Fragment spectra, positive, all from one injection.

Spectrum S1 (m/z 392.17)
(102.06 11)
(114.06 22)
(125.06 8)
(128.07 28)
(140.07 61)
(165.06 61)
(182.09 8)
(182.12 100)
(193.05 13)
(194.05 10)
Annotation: Tentative composition C20H26NO7+. (p = 0.60). RT = 2.4 min

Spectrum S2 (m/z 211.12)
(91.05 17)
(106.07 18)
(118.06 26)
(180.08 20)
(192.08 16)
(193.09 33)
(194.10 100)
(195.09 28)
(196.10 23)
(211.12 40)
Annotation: Ion C14H15N2+, likely [M+H]+ of C14H14N2; structure open. (p = 0.80). RT = 3.1 min

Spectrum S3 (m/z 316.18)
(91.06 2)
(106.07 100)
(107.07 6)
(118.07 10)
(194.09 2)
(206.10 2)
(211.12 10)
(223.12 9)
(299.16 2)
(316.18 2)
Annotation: [M+H]+ of C21H21N3, probably 1,3,5-triphenyl-1,3,5-triazinane, c1ccc(N2CN(c3ccccc3)CN(c3ccccc3)C2)cc1. (p = 0.70). RT = 3.8 min.
Candidates for C21H21N3 [M+H]+, with the chance of each: 1,3,5-triphenyl-1,3,5-triazinane, c1ccc(N2CN(c3ccccc3)CN(c3ccccc3)C2)cc1 (0.70); something else (0.30)

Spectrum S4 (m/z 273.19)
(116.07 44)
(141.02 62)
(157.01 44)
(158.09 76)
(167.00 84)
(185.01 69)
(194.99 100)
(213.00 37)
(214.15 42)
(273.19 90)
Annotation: Tentative composition C12H25N4O3+. RT = 2.1 min

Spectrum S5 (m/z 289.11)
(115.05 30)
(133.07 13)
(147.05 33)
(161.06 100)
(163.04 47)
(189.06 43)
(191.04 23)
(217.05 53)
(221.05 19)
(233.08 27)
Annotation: Tentative composition C16H17O5+. (p = 0.81). RT = 2.8 min

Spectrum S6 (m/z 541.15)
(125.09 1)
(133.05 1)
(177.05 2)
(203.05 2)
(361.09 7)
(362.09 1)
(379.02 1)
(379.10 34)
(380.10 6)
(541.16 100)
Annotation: [M+Na]+ of C22H30O14; a weak lead is COc1cc(C=CC(=O)OCC2OC(CO)(OC3OC(CO)C(O)C(O)C3O)C(O)C2O)ccc1O or something close to it. Class: Cinnamic acids and derivatives. (p = 0.52). RT = 2.0 min.
Candidates for C22H30O14 [M+Na]+, with the chance of each: Arillatose B, COc1cc(C=CC(=O)OCC2OC(OC3(CO)OC(CO)C(O)C3O)C(O)C(O)C2O)ccc1O (0.17); COc1cc(C=CC(=O)OCC2OC(CO)(OC3OC(CO)C(O)C(O)C3O)C(O)C2O)ccc1O (0.06); Sibiricose A5, COc1cc(C=CC(=O)OC2C(O)C(CO)OC2(CO)OC2OC(CO)C(O)C(O)C2O)ccc1O (0.05); something else (0.72)

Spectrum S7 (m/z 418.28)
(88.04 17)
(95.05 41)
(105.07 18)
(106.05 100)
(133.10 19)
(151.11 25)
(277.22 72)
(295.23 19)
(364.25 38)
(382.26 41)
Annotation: Tentative composition C21H40NO7+. (p = 0.58). RT = 2.8 min

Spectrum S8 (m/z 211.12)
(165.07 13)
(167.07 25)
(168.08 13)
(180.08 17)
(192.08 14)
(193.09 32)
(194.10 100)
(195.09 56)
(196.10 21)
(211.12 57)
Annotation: Ion C14H15N2+, likely [M+H]+ of C14H14N2; structure open. (p = 0.80). RT = 2.3 min

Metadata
Mass spectrometer: Maxis II HD Bruker q-TOF
Study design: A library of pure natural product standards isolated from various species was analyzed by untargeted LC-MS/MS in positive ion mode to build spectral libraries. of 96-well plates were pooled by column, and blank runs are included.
Run type: standard
Dataset: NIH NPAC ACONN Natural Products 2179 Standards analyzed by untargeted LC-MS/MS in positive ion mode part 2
